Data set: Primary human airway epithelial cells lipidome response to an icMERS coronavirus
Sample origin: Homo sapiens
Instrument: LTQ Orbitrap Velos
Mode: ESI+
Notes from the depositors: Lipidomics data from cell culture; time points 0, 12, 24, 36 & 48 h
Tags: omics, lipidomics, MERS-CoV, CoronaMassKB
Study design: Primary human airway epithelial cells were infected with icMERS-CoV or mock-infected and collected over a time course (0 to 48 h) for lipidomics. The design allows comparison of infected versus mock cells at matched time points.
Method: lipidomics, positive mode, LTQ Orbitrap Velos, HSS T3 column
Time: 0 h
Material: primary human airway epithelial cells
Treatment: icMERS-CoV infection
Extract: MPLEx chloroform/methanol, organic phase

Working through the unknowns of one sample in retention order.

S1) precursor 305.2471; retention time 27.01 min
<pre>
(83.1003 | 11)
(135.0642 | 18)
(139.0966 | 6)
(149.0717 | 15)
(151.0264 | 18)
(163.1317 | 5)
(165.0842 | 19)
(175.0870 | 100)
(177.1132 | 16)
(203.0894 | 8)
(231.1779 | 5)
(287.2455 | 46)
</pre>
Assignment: The ion is C20H33O2+. A better scan would help confirm this. Much of the strong signal is not assigned to this ion.

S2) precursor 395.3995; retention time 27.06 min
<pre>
(98.0963 | 9) C6H12N+
(99.0916 | 100) C5H11N2+
(109.1010 | 4) C8H13+
(123.1166 | 21) C9H15+
(140.1430 | 78) C9H18N+
(155.1539 | 11) C9H19N2+
(169.1332 | 5) C9H17N2O+
(256.2632 | 4) C16H34NO+
(322.3097 | 8) C21H40NO+ loss of C4H11N
(336.1848 | 11)
(395.3987 | 75) precursor
</pre>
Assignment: Ion formula probably C25H51N2O+. (p = 0.78)

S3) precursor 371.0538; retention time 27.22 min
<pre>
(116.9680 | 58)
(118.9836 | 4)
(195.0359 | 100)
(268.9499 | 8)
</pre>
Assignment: Reads as metal adduct ion. (p = 0.78)

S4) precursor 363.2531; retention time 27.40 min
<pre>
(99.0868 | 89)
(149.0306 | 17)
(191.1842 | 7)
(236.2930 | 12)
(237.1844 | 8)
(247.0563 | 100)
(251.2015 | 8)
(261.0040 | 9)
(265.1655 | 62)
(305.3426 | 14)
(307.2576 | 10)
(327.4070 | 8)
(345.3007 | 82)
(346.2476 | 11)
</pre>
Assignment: The ion is C22H35O4+. A better scan would help confirm this. Much of the strong signal is not assigned to this ion.

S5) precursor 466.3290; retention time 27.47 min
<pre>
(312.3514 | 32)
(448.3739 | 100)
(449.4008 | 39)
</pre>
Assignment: The ion is C23H49NO6P+. A better scan would help confirm this. Much of the strong signal is not assigned to this ion.

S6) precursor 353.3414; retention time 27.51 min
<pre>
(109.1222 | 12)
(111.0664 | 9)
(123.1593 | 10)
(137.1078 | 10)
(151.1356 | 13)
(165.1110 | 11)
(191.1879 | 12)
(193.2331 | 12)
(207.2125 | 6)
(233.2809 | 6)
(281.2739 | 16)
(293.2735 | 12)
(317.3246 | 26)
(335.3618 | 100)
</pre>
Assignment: The ion is C23H45O2+. A better scan would help confirm this. Much of the strong signal is not assigned to this ion.

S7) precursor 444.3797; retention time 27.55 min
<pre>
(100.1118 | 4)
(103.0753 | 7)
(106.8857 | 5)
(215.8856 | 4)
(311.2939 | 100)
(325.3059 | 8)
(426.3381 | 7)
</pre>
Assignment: Ranked ion formulas (unconfirmed): C24H50N3O4+ (43% of fragment height). Small ions: 103.0753 C5H11O2+.

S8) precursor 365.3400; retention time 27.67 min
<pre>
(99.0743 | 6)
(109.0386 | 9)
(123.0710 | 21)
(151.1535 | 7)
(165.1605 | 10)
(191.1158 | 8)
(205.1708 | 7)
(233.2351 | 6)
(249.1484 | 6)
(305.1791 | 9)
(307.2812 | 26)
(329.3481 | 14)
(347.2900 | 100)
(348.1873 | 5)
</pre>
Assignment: The ion is C24H45O2+. A better scan would help confirm this. Much of the strong signal is not assigned to this ion.

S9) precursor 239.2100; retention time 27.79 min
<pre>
(98.0963 | 4) C6H12N+
(124.1118 | 8) C8H14N+
(125.0959 | 4) C8H13O+
(127.1308 | 2)
(138.1275 | 6) C9H16N+
(139.1114 | 6) C9H15O+
(164.1432 | 7) C11H18N+ loss of C3H9NO
(178.1586 | 3) C12H20N+ loss of C2H7NO
(182.1536 | 38) C11H20NO+ loss of C3H7N
(196.1692 | 12) C12H22NO+ loss of C2H5N
(221.2009 | 10) C14H25N2+ loss of H2O
(222.1848 | 15) C14H24NO+ loss of NH3
(239.2114 | 100) precursor
</pre>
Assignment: Ion C14H27N2O+, likely [M+H]+ of C14H26N2O; structure open. (p = 0.72)

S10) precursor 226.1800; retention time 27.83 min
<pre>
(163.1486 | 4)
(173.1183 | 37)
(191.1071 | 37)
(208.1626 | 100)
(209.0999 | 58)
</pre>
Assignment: Ion formula probably C13H24NO2+. A better scan would help confirm this. Much of the strong signal is not assigned to this ion.

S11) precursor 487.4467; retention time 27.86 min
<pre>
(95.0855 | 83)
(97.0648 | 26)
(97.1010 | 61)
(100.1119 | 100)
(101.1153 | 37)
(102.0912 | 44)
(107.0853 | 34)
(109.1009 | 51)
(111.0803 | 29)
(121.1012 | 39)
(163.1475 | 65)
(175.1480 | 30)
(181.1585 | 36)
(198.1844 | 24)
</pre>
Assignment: Ranked ion formulas (unconfirmed): C28H59N2O4+ (91% of fragment height). Small ions: 163.1475 C12H19+, 121.1012 C9H13+, 111.0803 C7H11O+, 109.1009 C8H13+, 107.0853 C8H11+, 102.0912 C5H12NO+, 100.1119 C6H14N+, 97.1010 C7H13+, 97.0648 C6H9O+, 95.0855 C7H11+.

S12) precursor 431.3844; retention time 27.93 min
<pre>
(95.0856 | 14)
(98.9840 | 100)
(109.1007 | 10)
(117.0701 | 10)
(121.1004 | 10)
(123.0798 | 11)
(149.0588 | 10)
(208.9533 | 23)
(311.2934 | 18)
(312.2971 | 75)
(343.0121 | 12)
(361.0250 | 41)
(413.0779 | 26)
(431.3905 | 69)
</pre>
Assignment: Small ions: 121.1004 C9H13+, 117.0701 C9H9+, 109.1007 C8H13+, 95.0856 C7H11+.

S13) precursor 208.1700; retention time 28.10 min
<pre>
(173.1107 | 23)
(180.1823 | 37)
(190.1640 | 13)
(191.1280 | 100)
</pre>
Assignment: The ion is C13H22NO+. A better scan would help confirm this. Much of the strong signal is not assigned to this ion.

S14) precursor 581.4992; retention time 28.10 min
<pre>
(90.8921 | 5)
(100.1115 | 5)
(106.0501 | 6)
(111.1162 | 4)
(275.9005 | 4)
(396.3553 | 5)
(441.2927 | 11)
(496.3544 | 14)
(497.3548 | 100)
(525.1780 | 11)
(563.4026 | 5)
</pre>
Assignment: Small ions: 106.0501 C3H8NO3+, 100.1115 C6H14N+.

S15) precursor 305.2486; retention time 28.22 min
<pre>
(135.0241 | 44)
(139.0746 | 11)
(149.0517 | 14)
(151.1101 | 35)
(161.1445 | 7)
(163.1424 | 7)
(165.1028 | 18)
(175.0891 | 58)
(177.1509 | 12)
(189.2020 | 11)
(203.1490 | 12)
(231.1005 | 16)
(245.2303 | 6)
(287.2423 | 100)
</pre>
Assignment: The ion is C20H33O2+. A better scan would help confirm this.

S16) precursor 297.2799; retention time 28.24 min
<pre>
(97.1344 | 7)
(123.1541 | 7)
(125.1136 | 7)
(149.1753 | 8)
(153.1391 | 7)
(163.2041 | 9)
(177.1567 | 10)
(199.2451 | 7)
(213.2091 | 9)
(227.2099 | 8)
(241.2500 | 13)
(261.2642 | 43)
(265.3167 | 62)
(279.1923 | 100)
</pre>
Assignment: The ion is C19H37O2+. A better scan would help confirm this. Much of the strong signal is not assigned to this ion.

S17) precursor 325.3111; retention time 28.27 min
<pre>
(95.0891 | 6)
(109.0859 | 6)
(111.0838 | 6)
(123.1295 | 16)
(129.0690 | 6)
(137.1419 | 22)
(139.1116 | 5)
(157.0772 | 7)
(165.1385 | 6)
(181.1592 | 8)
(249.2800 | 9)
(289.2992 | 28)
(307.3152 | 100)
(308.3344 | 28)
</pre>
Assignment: Ion formula probably C21H41O2+. A better scan would help confirm this. Much of the strong signal is not assigned to this ion.

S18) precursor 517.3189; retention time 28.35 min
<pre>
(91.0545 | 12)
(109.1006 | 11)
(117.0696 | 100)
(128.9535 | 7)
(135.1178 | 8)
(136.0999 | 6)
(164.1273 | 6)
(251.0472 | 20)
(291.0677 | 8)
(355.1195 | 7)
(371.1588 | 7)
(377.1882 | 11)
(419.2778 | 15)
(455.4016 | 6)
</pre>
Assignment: Small ions: 164.1273 C7H18NO3+, 117.0696 C9H9+, 109.1006 C8H13+, 91.0545 C7H7+.

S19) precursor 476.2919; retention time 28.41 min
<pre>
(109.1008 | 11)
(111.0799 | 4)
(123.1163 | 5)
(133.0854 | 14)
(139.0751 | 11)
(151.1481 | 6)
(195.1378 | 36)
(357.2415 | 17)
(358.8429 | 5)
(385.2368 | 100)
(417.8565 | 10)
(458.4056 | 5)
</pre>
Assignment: Ranked ion formulas (unconfirmed): C27H43NO4P+ (75% of fragment height). Top candidate: [M+H]+ of C27H42NO4P. Assuming C27H43NO4P+: fragment formulas: 151.1481 C11H19+, 123.1163 C9H15+, 111.0799 C7H11O+, 109.1008 C8H13+.

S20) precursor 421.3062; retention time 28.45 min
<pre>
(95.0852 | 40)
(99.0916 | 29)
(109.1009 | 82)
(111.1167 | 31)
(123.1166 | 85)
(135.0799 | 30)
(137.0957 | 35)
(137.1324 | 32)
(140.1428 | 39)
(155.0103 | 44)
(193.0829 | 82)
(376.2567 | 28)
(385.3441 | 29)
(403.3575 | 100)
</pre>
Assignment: Small ions: 140.1428 C9H18N+, 137.1324 C10H17+, 123.1166 C9H15+, 111.1167 C8H15+, 109.1009 C8H13+, 99.0916 C5H11N2+, 95.0852 C7H11+.

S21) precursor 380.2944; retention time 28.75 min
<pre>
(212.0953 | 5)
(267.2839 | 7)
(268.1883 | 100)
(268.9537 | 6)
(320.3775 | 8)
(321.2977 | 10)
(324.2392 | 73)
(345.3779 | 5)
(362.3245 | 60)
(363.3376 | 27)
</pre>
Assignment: The ion is C26H38NO+. A better scan would help confirm this. Much of the strong signal is not assigned to this ion.

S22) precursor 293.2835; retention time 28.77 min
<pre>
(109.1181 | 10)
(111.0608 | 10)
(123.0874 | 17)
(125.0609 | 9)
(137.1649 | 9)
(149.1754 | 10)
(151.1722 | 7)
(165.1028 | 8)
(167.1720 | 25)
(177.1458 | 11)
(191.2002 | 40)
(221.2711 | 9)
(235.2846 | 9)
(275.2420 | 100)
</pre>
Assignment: The ion is C20H37O+. A better scan would help confirm this. Much of the strong signal is not assigned to this ion.

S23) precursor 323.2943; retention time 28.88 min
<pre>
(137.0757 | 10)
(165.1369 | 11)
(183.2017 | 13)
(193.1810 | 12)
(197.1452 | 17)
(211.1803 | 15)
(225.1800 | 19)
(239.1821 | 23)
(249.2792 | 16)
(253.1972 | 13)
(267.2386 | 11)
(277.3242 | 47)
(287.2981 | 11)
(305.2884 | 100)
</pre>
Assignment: The ion is C21H39O2+. A better scan would help confirm this. Much of the strong signal is not assigned to this ion.

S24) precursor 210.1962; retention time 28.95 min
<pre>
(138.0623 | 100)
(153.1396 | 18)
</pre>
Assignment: The ion is C12H24N3+. A better scan would help confirm this. Much of the strong signal is not assigned to this ion.

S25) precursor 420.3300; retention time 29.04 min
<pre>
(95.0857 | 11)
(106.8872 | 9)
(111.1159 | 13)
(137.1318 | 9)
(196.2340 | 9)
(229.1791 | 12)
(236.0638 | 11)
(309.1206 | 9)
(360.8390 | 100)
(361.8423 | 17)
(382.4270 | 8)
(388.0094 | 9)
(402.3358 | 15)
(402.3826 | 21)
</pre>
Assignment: Small ions: 137.1318 C10H17+, 95.0857 C7H11+.

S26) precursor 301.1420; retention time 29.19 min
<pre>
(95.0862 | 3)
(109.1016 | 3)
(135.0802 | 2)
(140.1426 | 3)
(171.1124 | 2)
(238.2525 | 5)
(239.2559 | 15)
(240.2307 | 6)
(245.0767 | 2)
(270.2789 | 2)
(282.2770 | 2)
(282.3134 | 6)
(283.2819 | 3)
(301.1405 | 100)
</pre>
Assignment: Small ions: 140.1426 C9H18N+, 135.0802 C9H11O+, 109.1016 C8H13+.

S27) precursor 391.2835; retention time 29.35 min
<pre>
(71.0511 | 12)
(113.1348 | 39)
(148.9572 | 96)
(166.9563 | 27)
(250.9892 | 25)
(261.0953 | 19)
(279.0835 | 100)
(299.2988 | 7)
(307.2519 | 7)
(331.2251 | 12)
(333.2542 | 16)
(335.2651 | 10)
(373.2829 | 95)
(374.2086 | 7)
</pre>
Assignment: The ion is C24H39O4+. A better scan would help confirm this. Much of the strong signal is not assigned to this ion.

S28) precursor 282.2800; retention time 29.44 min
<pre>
(95.0854 | 5) C7H11+
(97.1010 | 5) C7H13+
(109.1010 | 5) C8H13+
(111.1166 | 3) C8H15+
(114.0909 | 2) C6H12NO+
(123.1165 | 2) C9H15+
(128.1065 | 2) C7H14NO+
(135.1165 | 3) C10H15+
(149.1320 | 2) C11H17+
(238.2522 | 30) C16H32N+ loss of C2H4O
(247.2412 | 4) C18H31+ loss of H2O + NH3
(254.2835 | 4) C17H36N+ loss of CO
(265.2517 | 3) C18H33O+ loss of NH3
(282.2785 | 100) precursor
</pre>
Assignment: Ion C18H36NO+, likely [M+H]+ of C18H35NO; structure open. (p = 0.75)

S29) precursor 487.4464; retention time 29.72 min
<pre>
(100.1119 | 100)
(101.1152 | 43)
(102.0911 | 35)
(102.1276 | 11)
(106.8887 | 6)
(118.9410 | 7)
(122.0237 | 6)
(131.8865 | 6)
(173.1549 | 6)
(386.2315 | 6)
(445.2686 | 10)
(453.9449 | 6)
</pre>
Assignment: Small ions: 102.1276 C6H16N+, 102.0911 C5H12NO+, 100.1119 C6H14N+.
